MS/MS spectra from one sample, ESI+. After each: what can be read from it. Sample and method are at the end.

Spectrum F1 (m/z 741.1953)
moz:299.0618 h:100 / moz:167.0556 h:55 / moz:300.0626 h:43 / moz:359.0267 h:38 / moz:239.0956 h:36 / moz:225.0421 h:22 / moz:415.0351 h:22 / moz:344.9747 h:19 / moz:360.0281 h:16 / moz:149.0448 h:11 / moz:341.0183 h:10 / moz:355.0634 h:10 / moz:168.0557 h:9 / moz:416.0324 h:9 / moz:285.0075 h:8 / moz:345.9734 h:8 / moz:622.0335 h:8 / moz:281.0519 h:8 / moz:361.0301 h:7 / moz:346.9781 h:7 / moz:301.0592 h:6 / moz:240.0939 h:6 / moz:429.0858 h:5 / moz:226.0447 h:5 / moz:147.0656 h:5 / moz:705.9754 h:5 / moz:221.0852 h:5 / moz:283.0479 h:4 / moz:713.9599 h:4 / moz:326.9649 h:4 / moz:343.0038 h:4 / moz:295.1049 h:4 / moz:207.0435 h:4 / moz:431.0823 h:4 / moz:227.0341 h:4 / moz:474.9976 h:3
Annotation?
Likely siloxane background ion. It comes off at 760 s.

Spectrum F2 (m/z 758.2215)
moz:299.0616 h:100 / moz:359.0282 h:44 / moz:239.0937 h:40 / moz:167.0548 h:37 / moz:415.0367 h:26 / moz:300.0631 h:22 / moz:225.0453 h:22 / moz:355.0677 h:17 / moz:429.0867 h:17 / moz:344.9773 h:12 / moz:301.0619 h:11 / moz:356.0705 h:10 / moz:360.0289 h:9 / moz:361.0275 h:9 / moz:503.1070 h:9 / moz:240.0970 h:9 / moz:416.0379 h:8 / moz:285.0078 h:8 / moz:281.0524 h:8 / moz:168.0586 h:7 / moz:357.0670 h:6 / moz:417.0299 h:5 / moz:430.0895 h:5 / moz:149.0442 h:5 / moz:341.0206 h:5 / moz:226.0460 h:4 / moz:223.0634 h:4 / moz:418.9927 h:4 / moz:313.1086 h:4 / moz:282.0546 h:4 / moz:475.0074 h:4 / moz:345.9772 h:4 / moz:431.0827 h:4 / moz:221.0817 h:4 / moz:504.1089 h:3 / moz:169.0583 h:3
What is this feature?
Likely siloxane background ion. It comes off at 806 s.

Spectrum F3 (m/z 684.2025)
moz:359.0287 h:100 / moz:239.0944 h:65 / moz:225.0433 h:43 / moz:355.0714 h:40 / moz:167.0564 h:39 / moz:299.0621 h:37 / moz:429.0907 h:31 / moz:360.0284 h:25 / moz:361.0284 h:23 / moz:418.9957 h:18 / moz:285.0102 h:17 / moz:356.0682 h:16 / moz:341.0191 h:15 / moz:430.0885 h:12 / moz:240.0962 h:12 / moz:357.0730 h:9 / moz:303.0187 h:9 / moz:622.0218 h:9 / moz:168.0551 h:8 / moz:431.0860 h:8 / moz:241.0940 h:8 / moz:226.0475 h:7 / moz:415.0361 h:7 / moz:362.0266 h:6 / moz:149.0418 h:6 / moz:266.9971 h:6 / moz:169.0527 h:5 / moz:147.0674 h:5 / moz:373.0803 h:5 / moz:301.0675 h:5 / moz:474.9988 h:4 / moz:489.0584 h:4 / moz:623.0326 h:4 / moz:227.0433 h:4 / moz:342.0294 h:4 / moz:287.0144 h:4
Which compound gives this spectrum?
Likely siloxane background ion. It comes off at 803 s.

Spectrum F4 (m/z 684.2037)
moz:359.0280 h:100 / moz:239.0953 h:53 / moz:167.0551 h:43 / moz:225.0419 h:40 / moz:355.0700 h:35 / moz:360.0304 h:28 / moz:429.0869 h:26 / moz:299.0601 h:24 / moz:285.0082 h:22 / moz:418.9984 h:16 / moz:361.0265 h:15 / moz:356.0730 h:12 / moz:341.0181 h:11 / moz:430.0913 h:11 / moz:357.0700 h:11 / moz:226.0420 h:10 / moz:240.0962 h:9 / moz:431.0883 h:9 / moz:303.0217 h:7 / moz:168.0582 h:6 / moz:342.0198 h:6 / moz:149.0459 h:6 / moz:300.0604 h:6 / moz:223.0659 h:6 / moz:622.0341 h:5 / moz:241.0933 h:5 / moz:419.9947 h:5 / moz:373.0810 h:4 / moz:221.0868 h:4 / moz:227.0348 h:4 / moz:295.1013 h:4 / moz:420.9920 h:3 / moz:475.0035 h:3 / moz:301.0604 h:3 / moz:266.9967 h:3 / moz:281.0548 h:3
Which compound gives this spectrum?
Likely siloxane background ion. It comes off at 770 s.

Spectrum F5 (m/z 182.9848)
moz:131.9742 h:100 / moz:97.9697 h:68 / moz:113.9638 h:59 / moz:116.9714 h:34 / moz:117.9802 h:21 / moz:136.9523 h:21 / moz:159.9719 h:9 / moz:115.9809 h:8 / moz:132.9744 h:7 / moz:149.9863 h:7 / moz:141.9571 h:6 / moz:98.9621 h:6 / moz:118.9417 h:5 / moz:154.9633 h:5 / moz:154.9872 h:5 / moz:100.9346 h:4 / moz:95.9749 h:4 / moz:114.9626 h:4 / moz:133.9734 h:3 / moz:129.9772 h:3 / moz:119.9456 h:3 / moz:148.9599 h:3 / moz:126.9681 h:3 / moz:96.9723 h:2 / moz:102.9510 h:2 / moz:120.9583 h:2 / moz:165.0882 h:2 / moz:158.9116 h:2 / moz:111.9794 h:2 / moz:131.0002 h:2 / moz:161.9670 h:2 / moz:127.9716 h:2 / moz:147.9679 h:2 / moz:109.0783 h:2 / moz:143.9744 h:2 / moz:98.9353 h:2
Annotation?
Likely inorganic or metal-containing ion. It comes off at 753 s.

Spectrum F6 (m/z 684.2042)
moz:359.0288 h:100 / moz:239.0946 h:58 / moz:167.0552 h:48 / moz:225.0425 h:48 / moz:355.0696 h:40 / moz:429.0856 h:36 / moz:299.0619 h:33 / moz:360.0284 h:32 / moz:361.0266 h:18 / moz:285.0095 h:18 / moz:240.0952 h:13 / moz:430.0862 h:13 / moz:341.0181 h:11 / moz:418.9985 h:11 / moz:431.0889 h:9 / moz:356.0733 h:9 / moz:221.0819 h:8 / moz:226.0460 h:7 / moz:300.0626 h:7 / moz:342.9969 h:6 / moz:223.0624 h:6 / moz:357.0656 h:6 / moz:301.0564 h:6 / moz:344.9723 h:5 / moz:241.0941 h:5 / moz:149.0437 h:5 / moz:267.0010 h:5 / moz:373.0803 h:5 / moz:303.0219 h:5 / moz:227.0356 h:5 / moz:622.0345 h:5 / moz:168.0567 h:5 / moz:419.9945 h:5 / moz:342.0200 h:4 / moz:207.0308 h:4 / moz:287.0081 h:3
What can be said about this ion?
Likely siloxane background ion. It comes off at 772 s.

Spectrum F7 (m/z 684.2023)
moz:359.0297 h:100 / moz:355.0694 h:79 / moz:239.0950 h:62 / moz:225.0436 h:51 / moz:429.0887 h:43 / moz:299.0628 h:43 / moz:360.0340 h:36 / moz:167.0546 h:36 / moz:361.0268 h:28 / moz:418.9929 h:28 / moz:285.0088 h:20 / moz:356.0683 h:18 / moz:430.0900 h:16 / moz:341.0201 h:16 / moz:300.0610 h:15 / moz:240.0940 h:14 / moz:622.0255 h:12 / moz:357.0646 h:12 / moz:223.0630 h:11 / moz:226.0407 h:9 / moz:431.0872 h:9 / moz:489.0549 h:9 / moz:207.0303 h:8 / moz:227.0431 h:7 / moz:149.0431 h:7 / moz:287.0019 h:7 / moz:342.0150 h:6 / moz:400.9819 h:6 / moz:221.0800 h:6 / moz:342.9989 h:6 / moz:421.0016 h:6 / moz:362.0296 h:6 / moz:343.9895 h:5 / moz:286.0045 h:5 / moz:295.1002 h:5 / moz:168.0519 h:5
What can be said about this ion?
Likely siloxane background ion. It comes off at 806 s.

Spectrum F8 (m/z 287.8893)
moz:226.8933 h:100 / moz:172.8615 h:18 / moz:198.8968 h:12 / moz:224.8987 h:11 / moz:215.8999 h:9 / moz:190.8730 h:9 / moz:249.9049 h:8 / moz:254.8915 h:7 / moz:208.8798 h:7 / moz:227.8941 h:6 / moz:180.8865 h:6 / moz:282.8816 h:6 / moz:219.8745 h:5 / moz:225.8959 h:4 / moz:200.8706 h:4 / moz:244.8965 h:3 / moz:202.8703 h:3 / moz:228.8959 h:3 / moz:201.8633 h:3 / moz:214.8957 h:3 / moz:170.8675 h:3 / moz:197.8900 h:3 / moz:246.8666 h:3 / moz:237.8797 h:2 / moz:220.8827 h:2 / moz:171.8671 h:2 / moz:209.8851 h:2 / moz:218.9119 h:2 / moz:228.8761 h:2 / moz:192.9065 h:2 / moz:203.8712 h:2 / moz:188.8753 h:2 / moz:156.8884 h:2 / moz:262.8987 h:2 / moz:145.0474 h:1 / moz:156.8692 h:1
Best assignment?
Likely inorganic or metal-containing ion. It comes off at 751 s.

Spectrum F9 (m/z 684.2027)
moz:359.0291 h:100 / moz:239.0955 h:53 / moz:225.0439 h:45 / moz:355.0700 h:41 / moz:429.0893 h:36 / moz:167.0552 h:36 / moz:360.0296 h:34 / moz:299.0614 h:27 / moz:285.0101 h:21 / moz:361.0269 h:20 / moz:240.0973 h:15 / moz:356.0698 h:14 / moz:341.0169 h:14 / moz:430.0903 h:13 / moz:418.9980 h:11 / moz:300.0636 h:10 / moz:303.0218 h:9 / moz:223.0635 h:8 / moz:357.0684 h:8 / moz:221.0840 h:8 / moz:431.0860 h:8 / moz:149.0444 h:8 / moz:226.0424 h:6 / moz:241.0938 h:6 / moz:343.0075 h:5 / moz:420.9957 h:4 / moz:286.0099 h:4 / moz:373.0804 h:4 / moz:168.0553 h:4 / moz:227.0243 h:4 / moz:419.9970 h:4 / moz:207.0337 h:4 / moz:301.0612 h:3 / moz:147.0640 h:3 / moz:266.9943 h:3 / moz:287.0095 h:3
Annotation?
Likely siloxane background ion. It comes off at 739 s.

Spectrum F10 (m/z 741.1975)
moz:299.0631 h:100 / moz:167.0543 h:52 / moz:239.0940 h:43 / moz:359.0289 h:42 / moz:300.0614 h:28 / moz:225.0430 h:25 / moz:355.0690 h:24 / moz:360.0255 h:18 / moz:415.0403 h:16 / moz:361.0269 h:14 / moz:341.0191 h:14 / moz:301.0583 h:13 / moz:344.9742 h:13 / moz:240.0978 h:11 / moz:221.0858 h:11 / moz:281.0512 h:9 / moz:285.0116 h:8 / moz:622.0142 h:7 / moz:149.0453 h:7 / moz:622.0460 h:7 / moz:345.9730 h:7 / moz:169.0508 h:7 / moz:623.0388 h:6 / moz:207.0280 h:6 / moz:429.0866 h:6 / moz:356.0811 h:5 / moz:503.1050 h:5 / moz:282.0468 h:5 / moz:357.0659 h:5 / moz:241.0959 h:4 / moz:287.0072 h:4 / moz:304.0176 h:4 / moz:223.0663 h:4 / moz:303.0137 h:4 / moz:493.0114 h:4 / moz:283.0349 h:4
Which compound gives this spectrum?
Likely siloxane background ion. It comes off at 824 s.

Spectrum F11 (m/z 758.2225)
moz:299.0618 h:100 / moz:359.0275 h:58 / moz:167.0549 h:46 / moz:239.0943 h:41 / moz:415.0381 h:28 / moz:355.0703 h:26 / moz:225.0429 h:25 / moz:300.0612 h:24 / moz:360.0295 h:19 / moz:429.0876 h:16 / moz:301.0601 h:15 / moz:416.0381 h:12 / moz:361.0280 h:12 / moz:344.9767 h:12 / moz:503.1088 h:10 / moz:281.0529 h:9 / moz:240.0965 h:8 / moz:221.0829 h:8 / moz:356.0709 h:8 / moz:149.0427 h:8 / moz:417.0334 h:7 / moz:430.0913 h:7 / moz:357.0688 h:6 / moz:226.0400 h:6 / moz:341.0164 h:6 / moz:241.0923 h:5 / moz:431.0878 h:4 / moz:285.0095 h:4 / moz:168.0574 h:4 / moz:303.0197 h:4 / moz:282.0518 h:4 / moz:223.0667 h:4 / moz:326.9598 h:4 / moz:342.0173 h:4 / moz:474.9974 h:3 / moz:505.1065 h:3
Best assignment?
Likely siloxane background ion. It comes off at 772 s.

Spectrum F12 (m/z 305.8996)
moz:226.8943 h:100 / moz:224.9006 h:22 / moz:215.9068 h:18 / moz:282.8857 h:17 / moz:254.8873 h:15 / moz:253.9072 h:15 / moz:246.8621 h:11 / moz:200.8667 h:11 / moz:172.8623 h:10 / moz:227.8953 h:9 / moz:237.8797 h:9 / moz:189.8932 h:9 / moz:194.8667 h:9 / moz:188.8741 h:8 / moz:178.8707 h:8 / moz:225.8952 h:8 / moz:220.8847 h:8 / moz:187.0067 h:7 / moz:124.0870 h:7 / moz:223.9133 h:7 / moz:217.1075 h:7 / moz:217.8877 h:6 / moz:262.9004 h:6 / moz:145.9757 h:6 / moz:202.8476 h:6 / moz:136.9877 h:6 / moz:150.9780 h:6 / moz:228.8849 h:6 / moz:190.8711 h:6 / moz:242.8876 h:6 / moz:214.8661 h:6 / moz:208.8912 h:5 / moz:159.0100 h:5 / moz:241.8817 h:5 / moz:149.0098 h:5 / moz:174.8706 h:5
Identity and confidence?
Likely inorganic or metal-containing ion. It comes off at 749 s.

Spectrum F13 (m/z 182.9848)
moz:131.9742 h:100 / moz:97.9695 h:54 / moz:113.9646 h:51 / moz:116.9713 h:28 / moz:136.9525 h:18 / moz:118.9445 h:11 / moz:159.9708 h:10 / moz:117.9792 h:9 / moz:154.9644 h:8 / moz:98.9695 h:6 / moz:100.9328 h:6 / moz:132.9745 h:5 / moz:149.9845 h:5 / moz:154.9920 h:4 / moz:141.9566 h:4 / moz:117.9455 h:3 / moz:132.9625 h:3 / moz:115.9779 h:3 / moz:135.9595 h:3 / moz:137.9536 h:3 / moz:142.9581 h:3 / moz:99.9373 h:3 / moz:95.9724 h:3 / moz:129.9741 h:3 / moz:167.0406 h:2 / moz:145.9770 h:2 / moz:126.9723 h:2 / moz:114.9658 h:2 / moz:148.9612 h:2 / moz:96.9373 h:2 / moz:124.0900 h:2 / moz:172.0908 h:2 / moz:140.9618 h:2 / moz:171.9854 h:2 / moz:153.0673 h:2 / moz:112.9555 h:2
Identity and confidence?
Likely inorganic or metal-containing ion. It comes off at 756 s.

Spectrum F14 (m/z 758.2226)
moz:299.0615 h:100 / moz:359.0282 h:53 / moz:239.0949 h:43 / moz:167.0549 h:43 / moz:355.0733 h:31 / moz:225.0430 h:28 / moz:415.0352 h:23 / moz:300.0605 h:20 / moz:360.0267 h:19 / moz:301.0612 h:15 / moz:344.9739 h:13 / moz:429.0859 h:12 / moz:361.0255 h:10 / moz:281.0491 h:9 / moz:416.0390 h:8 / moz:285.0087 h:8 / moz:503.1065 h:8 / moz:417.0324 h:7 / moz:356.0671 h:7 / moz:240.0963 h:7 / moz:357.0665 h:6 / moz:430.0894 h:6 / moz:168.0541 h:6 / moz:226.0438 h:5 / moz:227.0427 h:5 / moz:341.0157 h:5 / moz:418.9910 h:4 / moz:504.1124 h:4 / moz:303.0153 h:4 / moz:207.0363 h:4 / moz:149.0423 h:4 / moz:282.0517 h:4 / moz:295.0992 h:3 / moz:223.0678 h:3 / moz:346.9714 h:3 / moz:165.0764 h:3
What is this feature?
Likely siloxane background ion. It comes off at 807 s.

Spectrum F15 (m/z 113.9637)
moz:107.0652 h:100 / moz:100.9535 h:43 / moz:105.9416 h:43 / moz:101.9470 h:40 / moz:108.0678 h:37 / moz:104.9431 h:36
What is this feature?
Likely inorganic or metal-containing ion. A better scan would help confirm this. It comes off at 746 s.

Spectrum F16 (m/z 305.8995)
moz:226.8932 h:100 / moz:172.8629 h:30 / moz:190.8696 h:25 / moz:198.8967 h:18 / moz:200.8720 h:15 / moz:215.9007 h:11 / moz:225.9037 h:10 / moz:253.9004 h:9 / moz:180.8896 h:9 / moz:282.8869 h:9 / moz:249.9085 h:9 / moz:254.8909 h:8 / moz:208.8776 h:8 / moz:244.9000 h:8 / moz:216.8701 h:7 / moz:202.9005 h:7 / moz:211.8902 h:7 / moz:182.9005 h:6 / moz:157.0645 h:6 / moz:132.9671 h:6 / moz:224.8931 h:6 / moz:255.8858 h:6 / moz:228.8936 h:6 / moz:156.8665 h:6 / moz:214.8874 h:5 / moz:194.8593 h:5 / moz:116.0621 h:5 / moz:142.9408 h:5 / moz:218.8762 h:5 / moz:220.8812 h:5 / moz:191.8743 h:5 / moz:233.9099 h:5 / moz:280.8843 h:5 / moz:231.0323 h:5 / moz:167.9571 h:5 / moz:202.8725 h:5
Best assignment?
Likely inorganic or metal-containing ion. It comes off at 750 s.

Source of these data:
MS platform: maXis
Run type: blank
Method: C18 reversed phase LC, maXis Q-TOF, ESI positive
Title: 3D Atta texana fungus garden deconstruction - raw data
